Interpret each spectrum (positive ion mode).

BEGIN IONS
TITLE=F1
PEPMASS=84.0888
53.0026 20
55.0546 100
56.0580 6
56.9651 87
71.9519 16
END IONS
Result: The ion is C6H11+. What was isolated is the M+1 isotope of that ion. Eluted at 169 s.

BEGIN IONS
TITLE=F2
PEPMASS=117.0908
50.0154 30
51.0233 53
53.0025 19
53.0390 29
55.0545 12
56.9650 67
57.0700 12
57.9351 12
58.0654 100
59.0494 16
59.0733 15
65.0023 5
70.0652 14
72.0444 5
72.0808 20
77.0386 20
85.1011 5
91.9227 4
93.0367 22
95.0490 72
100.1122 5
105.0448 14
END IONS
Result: Neutral losses: C2H4O2 to 57.0700. By mass alone: 85.1011 C6H13+, 72.0808 C4H10N+, 72.0444 C3H6NO+, 70.0652 C4H8N+, 59.0494 C3H7O+, 58.0654 C3H8N+, 57.0700 C4H9+, 55.0545 C4H7+. Eluted at 226 s.

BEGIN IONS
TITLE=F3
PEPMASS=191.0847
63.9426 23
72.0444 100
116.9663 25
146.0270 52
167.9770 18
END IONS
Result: Neutral losses: C2H7N to 146.0270. C7H15N2O2S+; most likely C7H14N2O2S as [M+H]+. No structure assigned. Eluted at 316 s.
Chance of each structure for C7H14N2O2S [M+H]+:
- 14% CN(C)C(=O)CSC(=O)N(C)C (in silico)
- 86% not listed

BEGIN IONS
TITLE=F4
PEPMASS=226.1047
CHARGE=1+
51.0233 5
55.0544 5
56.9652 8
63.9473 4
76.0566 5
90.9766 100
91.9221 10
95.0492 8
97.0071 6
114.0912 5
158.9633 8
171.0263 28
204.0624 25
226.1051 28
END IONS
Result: Not annotated. Eluted at 343 s.

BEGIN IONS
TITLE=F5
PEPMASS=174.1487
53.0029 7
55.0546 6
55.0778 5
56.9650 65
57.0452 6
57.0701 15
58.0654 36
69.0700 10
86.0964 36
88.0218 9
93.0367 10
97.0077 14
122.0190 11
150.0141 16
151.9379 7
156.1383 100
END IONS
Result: Neutral losses: H2O to 156.1383. C9H20NO2+; most likely C9H19NO2 as [M+H]+. No structure assigned. Eluted at 358 s.

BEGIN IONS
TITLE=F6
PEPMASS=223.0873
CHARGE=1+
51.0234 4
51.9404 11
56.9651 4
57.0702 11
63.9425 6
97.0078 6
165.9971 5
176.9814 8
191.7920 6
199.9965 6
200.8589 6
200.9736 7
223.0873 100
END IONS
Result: Tentative composition C9H16N2NaOS+. Another ion of the same compound would help confirm this. Eluted at 400 s.

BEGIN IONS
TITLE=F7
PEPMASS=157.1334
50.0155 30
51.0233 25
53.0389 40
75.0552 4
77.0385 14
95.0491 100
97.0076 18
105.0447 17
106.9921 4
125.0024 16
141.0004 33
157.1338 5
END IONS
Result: The ion is C8H17N2O+. Another ion of the same compound would help confirm this. Some main peaks are unassigned, so the spectrum may be mixed. Eluted at 405 s.

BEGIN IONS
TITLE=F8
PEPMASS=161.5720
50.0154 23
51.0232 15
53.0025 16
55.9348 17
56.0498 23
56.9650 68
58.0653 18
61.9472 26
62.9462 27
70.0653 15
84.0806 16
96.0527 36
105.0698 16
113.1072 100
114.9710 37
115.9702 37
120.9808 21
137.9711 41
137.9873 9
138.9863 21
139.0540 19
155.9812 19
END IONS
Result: Not annotated. Eluted at 456 s.

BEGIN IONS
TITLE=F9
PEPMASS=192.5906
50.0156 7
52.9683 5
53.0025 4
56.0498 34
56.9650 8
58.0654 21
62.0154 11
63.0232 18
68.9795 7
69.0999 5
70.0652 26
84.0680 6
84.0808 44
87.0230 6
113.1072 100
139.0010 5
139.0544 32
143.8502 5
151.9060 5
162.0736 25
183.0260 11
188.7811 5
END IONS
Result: No annotation. Eluted at 463 s.

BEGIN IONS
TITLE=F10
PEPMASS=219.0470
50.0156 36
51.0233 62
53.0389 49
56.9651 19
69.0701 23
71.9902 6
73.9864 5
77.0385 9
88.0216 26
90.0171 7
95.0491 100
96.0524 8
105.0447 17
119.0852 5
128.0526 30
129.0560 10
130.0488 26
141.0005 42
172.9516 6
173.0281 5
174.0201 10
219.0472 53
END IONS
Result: Neutral losses: C6H6 to 141.0005. Likely Diphenylsulfone, O=S(=O)(c1ccccc1)c1ccccc1 (C12H10O2S, [M+H]+). Likely class: Benzene and substituted derivatives. Eluted at 493 s.
Chance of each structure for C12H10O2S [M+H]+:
- 89% Diphenylsulfone, O=S(=O)(c1ccccc1)c1ccccc1
- 11% not listed

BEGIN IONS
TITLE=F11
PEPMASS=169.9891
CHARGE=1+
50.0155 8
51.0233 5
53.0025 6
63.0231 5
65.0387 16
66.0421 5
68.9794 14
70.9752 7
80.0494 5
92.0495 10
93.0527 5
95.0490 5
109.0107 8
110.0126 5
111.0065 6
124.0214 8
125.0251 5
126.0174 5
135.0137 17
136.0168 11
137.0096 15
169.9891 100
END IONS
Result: By mass alone: 63.0231 C5H3+, 51.0233 C4H3+. Eluted at 504 s.

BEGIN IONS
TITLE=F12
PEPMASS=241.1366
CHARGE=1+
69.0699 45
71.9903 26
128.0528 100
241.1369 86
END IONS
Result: C12H21N2OS+; most likely C12H20N2OS as [M+H]+. No structure assigned. Eluted at 529 s.
Chance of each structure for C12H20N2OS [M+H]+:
- 45% 1,2-di(piperidin-1-yl)-2-sulfanylideneethanone, O=C(C(=S)N1CCCCC1)N1CCCCC1
- 55% not listed

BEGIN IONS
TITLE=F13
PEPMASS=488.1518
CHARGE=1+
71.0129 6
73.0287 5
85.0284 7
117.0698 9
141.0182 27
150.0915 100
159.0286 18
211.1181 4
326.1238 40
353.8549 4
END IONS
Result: By mass alone: 150.0915 C9H12NO+, 117.0698 C9H9+, 85.0284 C4H5O2+, 71.0129 C3H3O2+. Candidate ion formulas, none certain: C22H27NNaO10+ 0.50; C17H31NO13P+ 0.16. Eluted at 569 s.

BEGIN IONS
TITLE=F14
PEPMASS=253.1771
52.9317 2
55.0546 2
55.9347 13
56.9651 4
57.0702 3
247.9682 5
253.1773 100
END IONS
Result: By mass alone: 57.0702 C4H9+, 55.0546 C4H7+. Eluted at 584 s.

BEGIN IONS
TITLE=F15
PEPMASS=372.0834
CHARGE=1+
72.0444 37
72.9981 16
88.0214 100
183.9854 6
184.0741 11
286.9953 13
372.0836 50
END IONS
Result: By mass alone: 72.0444 C3H6NO+. Candidate ion formulas, none certain: C15H16F2N3O4S+ 0.73; C12H19N3NaO7S+ 0.27. Top candidate: [M+H]+ of C15H15F2N3O4S. Eluted at 591 s.

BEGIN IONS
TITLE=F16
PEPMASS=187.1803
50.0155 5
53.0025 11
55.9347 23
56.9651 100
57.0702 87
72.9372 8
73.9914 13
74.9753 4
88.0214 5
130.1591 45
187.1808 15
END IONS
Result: The ion is C10H23N2O+. Another ion of the same compound would help confirm this. Eluted at 600 s.

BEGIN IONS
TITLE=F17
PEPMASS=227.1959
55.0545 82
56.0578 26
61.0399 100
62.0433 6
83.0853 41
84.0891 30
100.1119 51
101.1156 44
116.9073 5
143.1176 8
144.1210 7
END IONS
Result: Unassigned. Eluted at 613 s.

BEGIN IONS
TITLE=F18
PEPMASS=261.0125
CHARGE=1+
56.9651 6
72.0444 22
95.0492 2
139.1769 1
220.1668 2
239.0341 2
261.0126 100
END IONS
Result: Unassigned. Eluted at 619 s.

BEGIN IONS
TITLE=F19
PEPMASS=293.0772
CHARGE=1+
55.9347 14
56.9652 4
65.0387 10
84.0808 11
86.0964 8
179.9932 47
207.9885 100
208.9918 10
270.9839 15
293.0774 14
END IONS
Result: Fragments: 207.9885 C9H6NOS2+, 179.9932 C8H6NS2+, 84.0808 C5H10N+. C14H17N2OS2+; most likely C14H16N2OS2 as [M+H]+. No structure assigned. Eluted at 657 s.
Chance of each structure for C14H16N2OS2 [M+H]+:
- 29% 2-(1,3-benzothiazol-2-ylsulfanyl)-1-piperidin-1-ylethanone, O=C(CSc1nc2ccccc2s1)N1CCCCC1
- 9% 2-(1,3-benzothiazol-2-ylsulfanyl)-N-cyclopentylacetamide, O=C(CSc1nc2ccccc2s1)NC1CCCC1
- 62% not listed

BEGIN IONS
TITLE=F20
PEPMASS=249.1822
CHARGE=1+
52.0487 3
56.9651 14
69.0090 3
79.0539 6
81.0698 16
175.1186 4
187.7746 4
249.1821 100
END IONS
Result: By mass alone: 81.0698 C6H9+. Eluted at 678 s.

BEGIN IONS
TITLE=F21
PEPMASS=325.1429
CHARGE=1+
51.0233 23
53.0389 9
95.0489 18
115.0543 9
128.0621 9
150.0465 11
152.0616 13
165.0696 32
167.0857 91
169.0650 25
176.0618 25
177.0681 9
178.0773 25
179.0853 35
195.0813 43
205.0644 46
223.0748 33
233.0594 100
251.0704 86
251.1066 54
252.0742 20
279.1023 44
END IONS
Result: Neutral losses: C2H6O to 279.1023, C6H10O4 to 179.0853. Tentative composition C20H21O4+. Eluted at 745 s.

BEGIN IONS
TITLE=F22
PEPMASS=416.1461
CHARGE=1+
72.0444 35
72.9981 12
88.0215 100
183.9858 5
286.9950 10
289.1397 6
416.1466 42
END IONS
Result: By mass alone: 72.0444 C3H6NO+. Candidate ion formulas, none certain: C15H27N3NaO7S+ 0.10. Eluted at 748 s.

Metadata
Organism or sample type: Homo sapiens
Mass spectrometer: Q Exactive
Sample: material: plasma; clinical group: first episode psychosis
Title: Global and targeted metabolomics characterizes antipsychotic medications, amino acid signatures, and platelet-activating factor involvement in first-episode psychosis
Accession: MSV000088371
